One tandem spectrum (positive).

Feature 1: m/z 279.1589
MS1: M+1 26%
(57.0707) 795 C4H9+
(98.9478) 668
(149.0234) 10000 C8H5O3+
(227.0256) 989
(235.7335) 737
(245.7253) 751
(252.9308) 7954
(255.9780) 1113
Result: Tentatively Dibutyl phthalate, CCCCOC(=O)c1ccccc1C(=O)OCCCC or a related isomer (C16H22O4, [M+H]+). Likely class: Benzene and substituted derivatives. RT 1360 s. Collision energy 35.
Possible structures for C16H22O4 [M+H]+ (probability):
  0.52 Dibutyl phthalate, CCCCOC(=O)c1ccccc1C(=O)OCCCC
  0.07 Octyl hydrogen phthalate, CCCCCCCCOC(=O)c1ccccc1C(=O)O
  0.06 Diisobutyl phthalate, CC(C)COC(=O)c1ccccc1C(=O)OCC(C)C
  0.04 MEHP, CCCCC(CC)COC(=O)c1ccccc1C(=O)O
  0.31 something else

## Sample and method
Mass spectrometer: Q Exactive
Sample: setting: Puget Sound seawater, 8 m depth, summer; dose: 90 nM; method: HILIC positive mode DDA; treatment: 13C7,15N-labelled homarine; latitude and longitude as deposited: 48.15 N, 123.01 W; material: marine particulate matter on filter; time: 12 hours
Dataset: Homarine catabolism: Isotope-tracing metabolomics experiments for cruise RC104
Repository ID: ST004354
